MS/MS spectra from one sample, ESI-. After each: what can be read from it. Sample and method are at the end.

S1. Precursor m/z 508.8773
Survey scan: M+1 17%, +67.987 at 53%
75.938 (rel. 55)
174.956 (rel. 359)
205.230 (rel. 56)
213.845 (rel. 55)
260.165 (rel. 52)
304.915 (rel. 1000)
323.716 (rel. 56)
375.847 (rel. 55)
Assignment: Likely inorganic or metal-containing ion. tR 7.5 min. CE 25.

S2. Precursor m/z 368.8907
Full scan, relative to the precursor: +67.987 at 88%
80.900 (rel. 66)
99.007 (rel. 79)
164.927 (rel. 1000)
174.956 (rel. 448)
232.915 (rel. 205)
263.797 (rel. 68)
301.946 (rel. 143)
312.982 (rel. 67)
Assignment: Likely inorganic or metal-containing ion. tR 7.5 min. CE 25.

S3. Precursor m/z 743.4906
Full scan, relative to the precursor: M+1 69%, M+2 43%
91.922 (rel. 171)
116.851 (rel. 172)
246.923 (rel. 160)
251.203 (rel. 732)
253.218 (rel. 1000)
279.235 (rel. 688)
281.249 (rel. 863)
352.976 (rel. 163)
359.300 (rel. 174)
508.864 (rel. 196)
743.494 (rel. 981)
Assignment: No formula scored well. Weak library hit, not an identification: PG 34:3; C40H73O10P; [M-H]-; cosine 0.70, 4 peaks. tR 7.5 min. CE 25.

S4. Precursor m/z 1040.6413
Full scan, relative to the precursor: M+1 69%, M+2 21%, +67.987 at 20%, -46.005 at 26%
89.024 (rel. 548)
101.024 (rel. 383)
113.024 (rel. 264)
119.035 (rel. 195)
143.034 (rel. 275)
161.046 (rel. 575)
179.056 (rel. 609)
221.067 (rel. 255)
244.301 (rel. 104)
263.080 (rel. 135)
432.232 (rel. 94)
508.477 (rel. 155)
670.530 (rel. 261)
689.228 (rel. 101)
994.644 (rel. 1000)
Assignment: Ion formula C51H94NO20-; adduct and structure open. tR 7.5 min. CE 25.

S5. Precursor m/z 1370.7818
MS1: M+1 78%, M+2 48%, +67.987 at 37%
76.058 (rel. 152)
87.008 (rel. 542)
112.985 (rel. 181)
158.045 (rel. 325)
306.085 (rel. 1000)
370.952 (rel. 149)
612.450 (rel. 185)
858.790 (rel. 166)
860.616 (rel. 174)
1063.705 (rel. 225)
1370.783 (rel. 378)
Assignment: Tentatively CCCCCCCCCCCCCC=CC(O)C(COC1OC(CO)C(OC2OC(CO)C(OC3OC(CO)C(O)C(O)C3NC(C)=O)C(OC3(C(=O)O)CC(O)C(NC(=O)CO)C(C(O)C(O)CO)O3)C2O)C(O)C1O)NC(=O)CCCCCCCCCCCCCCC or a related isomer (C65H117N3O27, [M-H]-). tR 7.6 min. CE 25.
Chance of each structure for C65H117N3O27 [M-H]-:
  43% CCCCCCCCCCCCCC=CC(O)C(COC1OC(CO)C(OC2OC(CO)C(OC3OC(CO)C(O)C(O)C3NC(C)=O)C(OC3(C(=O)O)CC(O)C(NC(=O)CO)C(C(O)C(O)CO)O3)C2O)C(O)C1O)NC(=O)CCCCCCCCCCCCCCC
  57% something else
Fragment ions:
  158.045 C6H8NO4-
  306.085 C11H16NO9-
  858.790 C50H104N3O7-
  1063.705 C52H103O21-
  1370.783 C65H116N3O27- (precursor)

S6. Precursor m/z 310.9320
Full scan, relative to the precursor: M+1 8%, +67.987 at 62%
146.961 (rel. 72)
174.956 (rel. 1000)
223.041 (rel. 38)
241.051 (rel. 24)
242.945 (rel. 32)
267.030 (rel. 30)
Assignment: Likely inorganic or metal-containing ion. tR 7.6 min. CE 25.

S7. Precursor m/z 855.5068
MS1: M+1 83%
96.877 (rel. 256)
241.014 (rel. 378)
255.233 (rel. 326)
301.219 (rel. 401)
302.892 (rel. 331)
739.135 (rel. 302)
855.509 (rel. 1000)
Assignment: Likely the lipid PI 36:5 (C45H77O13P, [M-H]-). tR 7.6 min. CE 25.
Fragment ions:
  255.233 C16H31O2-
  301.219 C20H29O2-
  855.509 C45H76O13P- (precursor)

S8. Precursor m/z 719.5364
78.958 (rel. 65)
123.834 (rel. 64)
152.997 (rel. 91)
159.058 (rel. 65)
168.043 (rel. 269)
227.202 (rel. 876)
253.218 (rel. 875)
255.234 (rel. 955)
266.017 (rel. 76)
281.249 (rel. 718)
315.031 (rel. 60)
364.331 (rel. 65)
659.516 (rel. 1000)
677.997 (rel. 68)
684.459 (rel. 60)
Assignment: Best ion formula, uncertain: C38H76N2O8P-. The spectrum may be mixed. tR 7.6 min. CE 25.
Fragment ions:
  152.997 C3H6O5P-
  168.043 C8H8O4-•
  227.202 C14H27O2-
  253.218 C16H29O2-
  255.234 C16H31O2-
  281.249 C18H33O2-
  659.516 C36H72N2O6P- loss of C2H4O2

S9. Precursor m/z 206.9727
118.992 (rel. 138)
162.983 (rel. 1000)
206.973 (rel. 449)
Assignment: Likely inorganic or metal-containing ion. tR 7.6 min. CE 25.

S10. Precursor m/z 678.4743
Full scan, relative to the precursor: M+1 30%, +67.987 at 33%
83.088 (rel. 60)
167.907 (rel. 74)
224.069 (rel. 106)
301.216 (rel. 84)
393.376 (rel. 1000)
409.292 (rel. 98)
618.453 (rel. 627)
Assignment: A weak lead: LPC 26:1, C34H68NO7P, [M+HCOO]-. tR 7.6 min. CE 25.
Fragment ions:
  224.069 C7H15NO5P-
  393.376 C26H49O2-
  618.453 C33H65NO7P- loss of C2H4O2

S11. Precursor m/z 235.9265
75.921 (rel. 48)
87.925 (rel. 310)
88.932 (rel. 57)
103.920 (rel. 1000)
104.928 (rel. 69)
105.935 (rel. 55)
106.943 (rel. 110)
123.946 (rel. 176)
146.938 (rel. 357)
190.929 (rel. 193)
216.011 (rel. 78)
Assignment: Likely inorganic or metal-containing ion. tR 7.6 min. CE 25.

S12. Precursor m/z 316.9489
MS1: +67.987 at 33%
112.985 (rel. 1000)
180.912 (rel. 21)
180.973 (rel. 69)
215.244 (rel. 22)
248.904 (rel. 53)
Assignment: Likely inorganic or metal-containing ion. tR 7.6 min. CE 25.

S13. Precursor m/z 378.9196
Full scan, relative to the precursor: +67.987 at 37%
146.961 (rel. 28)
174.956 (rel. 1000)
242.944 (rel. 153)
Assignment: Likely inorganic or metal-containing ion. tR 7.6 min. CE 25.

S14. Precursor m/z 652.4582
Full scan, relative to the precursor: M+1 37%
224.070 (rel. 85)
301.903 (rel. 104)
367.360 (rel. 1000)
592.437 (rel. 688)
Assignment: A weak lead: LPC 24:0, C32H66NO7P, [M+HCOO]-. tR 7.7 min. CE 25.
Fragment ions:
  224.070 C7H15NO5P-
  367.360 C24H47O2-
  592.437 C31H63NO7P- loss of C2H4O2

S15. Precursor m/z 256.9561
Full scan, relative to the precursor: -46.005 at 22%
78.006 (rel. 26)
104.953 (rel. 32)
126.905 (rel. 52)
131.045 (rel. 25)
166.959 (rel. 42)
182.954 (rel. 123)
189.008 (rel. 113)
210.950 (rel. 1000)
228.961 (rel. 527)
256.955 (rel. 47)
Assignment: Likely inorganic or metal-containing ion. tR 7.7 min. CE 25.

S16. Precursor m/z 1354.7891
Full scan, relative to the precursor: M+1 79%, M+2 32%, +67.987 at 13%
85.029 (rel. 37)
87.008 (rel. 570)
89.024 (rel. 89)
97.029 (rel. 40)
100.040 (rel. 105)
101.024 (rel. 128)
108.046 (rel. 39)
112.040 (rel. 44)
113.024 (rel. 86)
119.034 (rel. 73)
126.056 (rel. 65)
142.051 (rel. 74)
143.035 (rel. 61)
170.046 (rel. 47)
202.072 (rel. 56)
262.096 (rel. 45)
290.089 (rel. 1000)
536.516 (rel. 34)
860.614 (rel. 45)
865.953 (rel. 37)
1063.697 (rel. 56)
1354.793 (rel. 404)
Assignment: Tentatively CCCCCCCCCCCCCC=CC(O)C(COC1OC(CO)C(OC2OC(CO)C(OC3OC(COC4(C(=O)O)CC(O)C(NC(C)=O)C(C(O)C(O)CO)O4)C(O)C(O)C3NC(C)=O)C(O)C2O)C(O)C1O)NC(=O)CCCCCCCCCCCCCCC or a related isomer (C65H117N3O26, [M-H]-). tR 7.7 min. CE 25.
Chance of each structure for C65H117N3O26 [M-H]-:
  30% GM2 d18:1/16:0, CCCCCCCCCCCCCC=CC(O)C(COC1OC(CO)C(OC2OC(CO)C(OC3OC(CO)C(O)C(O)C3NC(C)=O)C(OC3(C(=O)O)CC(O)C(NC(C)=O)C(C(O)C(O)CO)O3)C2O)C(O)C1O)NC(=O)CCCCCCCCCCCCCCC
  23% GM2 d20:1/14:0, CCCCCCCCCCCCCCCC=CC(O)C(COC1OC(CO)C(OC2OC(CO)C(OC3OC(CO)C(O)C(O)C3NC(C)=O)C(OC3(C(=O)O)CC(O)C(NC(C)=O)C(C(O)C(O)CO)O3)C2O)C(O)C1O)NC(=O)CCCCCCCCCCCCC
  3% CCCCCCCCCCCCCC=CC(O)C(COC1OC(CO)C(OC2OC(CO)C(OC3OC(COC4(C(=O)O)CC(O)C(NC(C)=O)C(C(O)C(O)CO)O4)C(O)C(O)C3NC(C)=O)C(O)C2O)C(O)C1O)NC(=O)CCCCCCCCCCCCCCC
  44% something else
Fragment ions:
  89.024 C3H5O3-
  100.040 C4H6NO2-
  101.024 C4H5O3-
  112.040 C5H6NO2-
  126.056 C6H8NO2-
  142.051 C6H8NO3-
  143.035 C6H7O4-
  170.046 C7H8NO4-
  202.072 C8H12NO5-
  290.089 C11H16NO8-
  860.614 C46H86NO13-
  1063.697 C59H99O16-
  1354.793 C65H116N3O26- (precursor)

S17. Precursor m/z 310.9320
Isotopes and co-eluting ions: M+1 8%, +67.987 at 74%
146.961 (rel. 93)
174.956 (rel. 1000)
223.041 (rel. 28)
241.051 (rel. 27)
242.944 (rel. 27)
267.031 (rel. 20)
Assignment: Likely inorganic or metal-containing ion. tR 7.7 min. CE 25.

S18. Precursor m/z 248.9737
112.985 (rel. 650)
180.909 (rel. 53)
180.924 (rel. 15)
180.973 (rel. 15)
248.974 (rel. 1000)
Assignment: Likely inorganic or metal-containing ion. A better scan would help confirm this. The spectrum may be mixed. tR 7.7 min. CE 25.

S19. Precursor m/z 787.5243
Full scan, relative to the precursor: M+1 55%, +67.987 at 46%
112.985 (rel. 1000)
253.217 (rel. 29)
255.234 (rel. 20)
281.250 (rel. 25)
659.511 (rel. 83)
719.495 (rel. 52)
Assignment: Best ion formula, uncertain: C39H77N2NaO10P-. Another ion of the same compound would help confirm this. tR 7.7 min. CE 25.

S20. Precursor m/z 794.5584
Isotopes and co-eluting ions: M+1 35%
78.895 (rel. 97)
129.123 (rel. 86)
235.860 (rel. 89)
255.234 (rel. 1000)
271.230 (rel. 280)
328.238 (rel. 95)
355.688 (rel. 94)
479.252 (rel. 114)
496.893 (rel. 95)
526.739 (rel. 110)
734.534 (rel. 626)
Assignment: A weak lead: PC 32:0;O, C40H80NO9P, [M+HCOO]-. tR 7.7 min. CE 25.
Fragment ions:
  255.234 C16H31O2-
  271.230 C16H31O3-
  734.534 C39H77NO9P- loss of C2H4O2

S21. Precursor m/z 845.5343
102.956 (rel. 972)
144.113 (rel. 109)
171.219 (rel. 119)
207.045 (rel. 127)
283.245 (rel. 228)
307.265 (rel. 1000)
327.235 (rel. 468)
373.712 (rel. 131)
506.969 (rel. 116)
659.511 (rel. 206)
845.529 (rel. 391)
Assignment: Ion formula C48H78O10P-; adduct and structure open. The spectrum may be mixed. tR 7.8 min. CE 25.

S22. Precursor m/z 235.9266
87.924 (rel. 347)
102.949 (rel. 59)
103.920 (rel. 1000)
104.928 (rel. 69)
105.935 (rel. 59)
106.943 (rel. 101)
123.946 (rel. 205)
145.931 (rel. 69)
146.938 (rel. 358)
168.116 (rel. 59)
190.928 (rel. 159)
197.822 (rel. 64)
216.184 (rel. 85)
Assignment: Likely inorganic or metal-containing ion. tR 7.8 min. CE 25.

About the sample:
Source: Homo sapiens
Acquired on: ABI Sciex 6600 TripleTOF
Strain: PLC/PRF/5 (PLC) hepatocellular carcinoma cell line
Material: Cultured cells
Genotype: wild type
This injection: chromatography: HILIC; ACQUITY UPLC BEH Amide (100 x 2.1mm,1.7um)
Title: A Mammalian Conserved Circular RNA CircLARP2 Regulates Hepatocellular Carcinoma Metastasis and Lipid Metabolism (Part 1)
